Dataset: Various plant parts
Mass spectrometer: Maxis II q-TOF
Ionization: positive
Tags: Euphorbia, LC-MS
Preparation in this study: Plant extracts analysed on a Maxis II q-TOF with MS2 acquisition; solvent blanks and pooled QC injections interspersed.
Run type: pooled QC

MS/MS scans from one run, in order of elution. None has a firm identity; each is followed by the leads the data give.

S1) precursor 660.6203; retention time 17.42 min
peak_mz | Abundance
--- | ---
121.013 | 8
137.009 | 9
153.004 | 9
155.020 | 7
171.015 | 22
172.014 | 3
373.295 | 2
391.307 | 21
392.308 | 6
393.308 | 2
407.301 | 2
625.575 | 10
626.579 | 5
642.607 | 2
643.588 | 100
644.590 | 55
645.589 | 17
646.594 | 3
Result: Formula candidates: C39H82NO6+, score 0.17. Neutral losses: NH3 to 643.588.

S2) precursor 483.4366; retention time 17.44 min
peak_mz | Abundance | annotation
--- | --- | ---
109.102 | 7 | C8H13+
121.100 | 5 | C9H13+
127.113 | 4 | C8H15O+
135.118 | 3 | 
145.102 | 4 | 
147.118 | 3 | 
149.138 | 4 | 
163.150 | 6 | 
177.167 | 12 | 
189.164 | 9 | C14H21+
191.181 | 12 | C14H23+
195.177 | 5 | 
203.179 | 12 | C15H23+
205.194 | 4 | C15H25+
207.176 | 3 | 
215.179 | 3 | 
217.200 | 8 | 
231.211 | 3 | 
245.225 | 5 | C18H29+
257.228 | 4 | 
271.243 | 5 | C20H31+
297.259 | 4 | C22H33+
299.272 | 3 | 
313.292 | 3 | 
407.369 | 33 | C30H47+
408.370 | 10 | 
425.378 | 100 | C30H49O+
426.384 | 19 | 
Result: Tentative composition C32H55N2O+.

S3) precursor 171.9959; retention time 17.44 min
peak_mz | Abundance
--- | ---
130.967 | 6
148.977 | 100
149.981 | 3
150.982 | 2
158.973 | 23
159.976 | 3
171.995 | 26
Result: Likely inorganic or metal-containing ion.

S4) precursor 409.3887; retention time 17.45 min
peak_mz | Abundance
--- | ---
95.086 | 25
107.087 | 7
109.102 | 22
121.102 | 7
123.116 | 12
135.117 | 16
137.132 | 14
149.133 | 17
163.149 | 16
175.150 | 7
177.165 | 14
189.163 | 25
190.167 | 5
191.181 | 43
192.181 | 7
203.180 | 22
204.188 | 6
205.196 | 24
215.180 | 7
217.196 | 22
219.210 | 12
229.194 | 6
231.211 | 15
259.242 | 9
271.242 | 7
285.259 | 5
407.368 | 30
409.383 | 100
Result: The ion at 205.196 would be the monomer if this is a proton-bound dimer. Low-mass fragments fit 163.149 C12H19+, 149.133 C11H17+, 121.102 C9H13+, 109.102 C8H13+, 95.086 C7H11+.

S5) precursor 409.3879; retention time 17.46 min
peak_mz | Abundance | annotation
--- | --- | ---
95.086 | 33 | C7H11+
107.085 | 18 | C8H11+
109.101 | 54 | C8H13+
121.102 | 20 | C9H13+
123.117 | 38 | C9H15+
135.118 | 20 | C10H15+
137.134 | 44 | C10H17+
147.118 | 17 | C11H15+
149.133 | 56 | C11H17+
163.147 | 32 | C12H19+
175.151 | 20 | 
177.164 | 31 | C13H21+
189.165 | 53 | C14H21+
191.181 | 100 | C14H23+
203.181 | 62 | C15H23+
205.195 | 43 | C15H25+
206.199 | 15 | 
215.181 | 11 | C16H23+
217.195 | 32 | C16H25+
219.211 | 27 | C16H27+
229.196 | 12 | C17H25+
231.212 | 19 | C17H27+
243.210 | 15 | C18H27+
257.224 | 15 | C19H29+
259.242 | 39 | C19H31+
271.242 | 22 | C20H31+
299.274 | 11 | C22H35+
407.368 | 61 | 
Result: Ion formula C30H49+; adduct and structure open. This scan alone may not settle the call.

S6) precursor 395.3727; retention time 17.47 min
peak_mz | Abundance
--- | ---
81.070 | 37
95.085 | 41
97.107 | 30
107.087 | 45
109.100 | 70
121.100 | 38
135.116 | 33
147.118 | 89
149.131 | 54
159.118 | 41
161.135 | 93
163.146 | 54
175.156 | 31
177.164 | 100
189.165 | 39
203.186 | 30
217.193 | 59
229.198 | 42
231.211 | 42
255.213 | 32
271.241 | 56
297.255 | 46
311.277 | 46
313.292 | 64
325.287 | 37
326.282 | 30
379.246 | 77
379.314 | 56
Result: Low-mass fragments fit 107.087 C8H11+.

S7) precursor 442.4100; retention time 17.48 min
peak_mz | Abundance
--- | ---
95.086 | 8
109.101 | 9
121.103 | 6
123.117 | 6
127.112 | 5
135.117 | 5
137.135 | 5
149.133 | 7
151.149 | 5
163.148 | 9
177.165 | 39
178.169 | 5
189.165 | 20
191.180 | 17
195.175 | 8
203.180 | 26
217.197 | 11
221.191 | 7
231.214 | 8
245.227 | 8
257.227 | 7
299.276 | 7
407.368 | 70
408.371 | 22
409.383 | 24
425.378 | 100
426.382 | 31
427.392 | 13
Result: Low-mass fragments fit 163.148 C12H19+, 151.149 C11H19+, 149.133 C11H17+, 135.117 C10H15+, 123.117 C9H15+, 121.103 C9H13+, 109.101 C8H13+, 95.086 C7H11+.

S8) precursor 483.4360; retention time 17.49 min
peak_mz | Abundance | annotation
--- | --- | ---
89.058 | 7 | 
121.099 | 13 | C9H13+
133.102 | 8 | C10H13+
151.151 | 8 | 
163.146 | 11 | C12H19+
175.119 | 9 | 
175.147 | 9 | C13H19+
177.113 | 12 | 
177.164 | 18 | C13H21+
189.162 | 8 | C14H21+
195.177 | 18 | 
203.179 | 12 | C15H23+
205.163 | 7 | 
205.196 | 11 | C15H25+
217.198 | 8 | 
221.191 | 8 | C15H25O+
227.195 | 8 | 
245.230 | 9 | 
257.225 | 7 | C19H29+
297.263 | 8 | 
365.320 | 13 | C27H41+
407.368 | 58 | C30H47+
408.369 | 15 | 
425.378 | 100 | C30H49O+
426.378 | 29 | 
433.303 | 7 | 
443.256 | 10 | 
481.403 | 13 | 
Result: Ion C32H55N2O+, likely [M+H]+ of C32H54N2O; structure open. This scan alone may not settle the call.

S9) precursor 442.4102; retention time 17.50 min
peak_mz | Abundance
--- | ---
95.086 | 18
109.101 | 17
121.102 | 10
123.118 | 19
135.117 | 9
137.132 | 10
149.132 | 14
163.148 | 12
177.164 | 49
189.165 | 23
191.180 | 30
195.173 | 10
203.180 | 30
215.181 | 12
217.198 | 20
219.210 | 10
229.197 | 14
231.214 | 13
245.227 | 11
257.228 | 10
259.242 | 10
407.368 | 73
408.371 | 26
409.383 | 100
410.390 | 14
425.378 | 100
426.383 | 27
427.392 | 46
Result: Low-mass fragments fit 135.117 C10H15+, 123.118 C9H15+, 121.102 C9H13+, 95.086 C7H11+.

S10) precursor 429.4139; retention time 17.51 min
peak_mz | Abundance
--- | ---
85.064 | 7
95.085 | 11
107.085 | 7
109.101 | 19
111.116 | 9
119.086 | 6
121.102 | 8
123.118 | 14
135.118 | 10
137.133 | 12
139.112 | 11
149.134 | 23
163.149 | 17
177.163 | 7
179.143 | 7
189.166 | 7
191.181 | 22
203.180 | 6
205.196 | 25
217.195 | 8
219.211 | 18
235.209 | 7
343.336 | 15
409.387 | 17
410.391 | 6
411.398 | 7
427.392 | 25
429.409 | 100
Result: Formula candidates: C30H53O+, score 0.45. Low-mass fragments fit 163.149 C12H19+, 149.134 C11H17+, 137.133 C10H17+, 135.118 C10H15+, 123.118 C9H15+, 121.102 C9H13+, 111.116 C8H15+.

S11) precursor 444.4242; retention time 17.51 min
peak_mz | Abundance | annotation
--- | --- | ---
81.070 | 13 | C6H9+
95.086 | 16 | C7H11+
109.101 | 32 | C8H13+
121.102 | 14 | C9H13+
123.116 | 26 | C9H15+
135.117 | 13 | C10H15+
137.134 | 29 | C10H17+
149.133 | 21 | C11H17+
163.149 | 18 | C12H19+
177.165 | 25 | C13H21+
179.180 | 10 | C13H23+
189.164 | 16 | C14H21+
191.179 | 29 | C14H23+
203.181 | 15 | C15H23+
217.197 | 16 | C16H25+
219.210 | 12 | C16H27+
229.196 | 10 | C17H25+
231.214 | 10 | 
259.242 | 10 | C19H31+
407.369 | 16 | 
409.382 | 100 | C30H49+
410.385 | 35 | 
425.380 | 25 | 
426.380 | 15 | 
427.393 | 46 | C30H51O+
428.397 | 13 | 
429.410 | 47 | 
430.411 | 10 | 
Result: Ion C30H54NO+, likely [M+NH4]+ of C30H50O; structure open. This scan alone may not settle the call.

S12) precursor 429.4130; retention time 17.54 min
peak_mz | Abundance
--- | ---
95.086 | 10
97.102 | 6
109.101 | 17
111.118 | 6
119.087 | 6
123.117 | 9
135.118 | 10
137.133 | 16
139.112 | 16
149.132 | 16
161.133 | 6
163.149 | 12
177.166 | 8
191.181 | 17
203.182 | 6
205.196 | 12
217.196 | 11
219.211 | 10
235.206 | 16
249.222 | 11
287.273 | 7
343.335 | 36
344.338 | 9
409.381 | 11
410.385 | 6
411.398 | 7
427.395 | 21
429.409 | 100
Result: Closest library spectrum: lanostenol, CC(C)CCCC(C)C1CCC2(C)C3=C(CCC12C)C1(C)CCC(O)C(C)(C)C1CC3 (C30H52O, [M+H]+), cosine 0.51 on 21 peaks; too weak to name it. Formula candidates: C30H53O+, score 0.41. Low-mass fragments fit 163.149 C12H19+, 137.133 C10H17+, 135.118 C10H15+, 123.117 C9H15+, 111.118 C8H15+, 97.102 C7H13+, 95.086 C7H11+.

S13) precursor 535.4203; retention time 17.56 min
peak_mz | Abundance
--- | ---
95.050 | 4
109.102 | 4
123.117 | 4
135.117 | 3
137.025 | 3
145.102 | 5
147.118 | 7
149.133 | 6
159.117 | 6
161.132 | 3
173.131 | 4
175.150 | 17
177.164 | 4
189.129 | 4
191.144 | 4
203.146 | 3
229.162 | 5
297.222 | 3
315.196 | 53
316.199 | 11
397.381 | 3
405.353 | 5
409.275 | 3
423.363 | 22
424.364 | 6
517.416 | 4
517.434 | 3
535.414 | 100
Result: Low-mass fragments fit 149.133 C11H17+, 109.102 C8H13+.

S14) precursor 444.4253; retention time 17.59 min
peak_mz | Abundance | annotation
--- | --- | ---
95.086 | 17 | C7H11+
109.101 | 18 | C8H13+
121.101 | 10 | C9H13+
123.116 | 14 | C9H15+
135.118 | 14 | C10H15+
137.132 | 13 | C10H17+
149.133 | 26 | C11H17+
161.134 | 6 | C12H17+
163.149 | 34 | C12H19+
164.154 | 5 | 
177.164 | 11 | C13H21+
189.165 | 14 | C14H21+
191.180 | 60 | C14H23+
192.185 | 10 | 
203.181 | 35 | C15H23+
205.196 | 18 | C15H25+
207.175 | 16 | C14H23O+
217.196 | 22 | C16H25+
219.212 | 38 | C16H27+
220.215 | 6 | 
247.241 | 8 | C18H31+
409.383 | 100 | C30H49+
410.386 | 36 | 
425.378 | 6 | 
427.394 | 83 | C30H51O+
428.397 | 29 | 
429.406 | 8 | 
444.420 | 12 | C30H54NO+ precursor
Result: Ion C30H54NO+, likely [M+NH4]+ of C30H50O; structure open. This scan alone may not settle the call.

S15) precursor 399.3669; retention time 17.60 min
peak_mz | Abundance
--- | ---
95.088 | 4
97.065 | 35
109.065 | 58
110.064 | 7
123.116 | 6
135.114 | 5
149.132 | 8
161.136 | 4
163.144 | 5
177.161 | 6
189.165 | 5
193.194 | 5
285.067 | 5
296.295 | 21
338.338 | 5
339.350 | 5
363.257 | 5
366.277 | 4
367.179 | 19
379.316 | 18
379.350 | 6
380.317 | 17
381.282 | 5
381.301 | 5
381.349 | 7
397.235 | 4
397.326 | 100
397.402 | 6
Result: Tentative composition C28H47O+. This scan alone may not settle the call.

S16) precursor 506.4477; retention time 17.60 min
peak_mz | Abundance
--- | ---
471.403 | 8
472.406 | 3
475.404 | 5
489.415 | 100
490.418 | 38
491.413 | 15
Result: Tentative composition C32H58NO3+. The selected precursor is its M+2 isotope peak.

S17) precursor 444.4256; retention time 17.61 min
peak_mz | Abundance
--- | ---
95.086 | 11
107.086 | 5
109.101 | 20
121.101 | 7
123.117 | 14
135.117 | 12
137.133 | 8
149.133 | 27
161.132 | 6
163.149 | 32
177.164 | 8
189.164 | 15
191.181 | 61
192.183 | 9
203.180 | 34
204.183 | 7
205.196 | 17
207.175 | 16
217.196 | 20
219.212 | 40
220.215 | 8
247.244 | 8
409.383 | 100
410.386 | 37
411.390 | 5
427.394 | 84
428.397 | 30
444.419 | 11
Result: Low-mass fragments fit 163.149 C12H19+, 149.133 C11H17+, 137.133 C10H17+, 123.117 C9H15+, 107.086 C8H11+.

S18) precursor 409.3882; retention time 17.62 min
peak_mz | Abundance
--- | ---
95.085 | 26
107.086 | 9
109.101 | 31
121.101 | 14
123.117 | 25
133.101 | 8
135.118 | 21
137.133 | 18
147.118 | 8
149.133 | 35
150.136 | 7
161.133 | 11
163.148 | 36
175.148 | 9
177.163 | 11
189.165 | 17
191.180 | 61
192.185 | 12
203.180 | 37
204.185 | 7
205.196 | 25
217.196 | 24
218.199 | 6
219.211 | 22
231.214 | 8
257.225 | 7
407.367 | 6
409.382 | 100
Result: Low-mass fragments fit 149.133 C11H17+, 135.118 C10H15+, 123.117 C9H15+, 109.101 C8H13+.

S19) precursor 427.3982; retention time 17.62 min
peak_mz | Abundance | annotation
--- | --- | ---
95.085 | 24 | C7H11+
109.101 | 33 | C8H13+
121.101 | 14 | C9H13+
123.116 | 23 | C9H15+
135.117 | 27 | C10H15+
137.134 | 17 | C10H17+
147.118 | 10 | C11H15+
149.133 | 48 | C11H17+
161.133 | 11 | C12H17+
163.149 | 35 | C12H19+
175.148 | 7 | C13H19+
177.162 | 14 | C13H21+
179.143 | 16 | C12H19O+
189.164 | 17 | C14H21+
191.180 | 71 | C14H23+
192.182 | 10 | 
203.180 | 24 | C15H23+
205.196 | 46 | C15H25+
207.174 | 15 | C14H23O+
217.196 | 28 | C16H25+
219.212 | 43 | C16H27+
407.369 | 7 | 
409.383 | 44 | C30H49+
410.389 | 15 | 
411.363 | 26 | C29H47O+
412.368 | 6 | 
425.381 | 10 | 
427.393 | 100 | C30H51O+ precursor
Result: Ion C30H51O+, likely [M+H]+ of C30H50O; structure open. This scan alone may not settle the call.
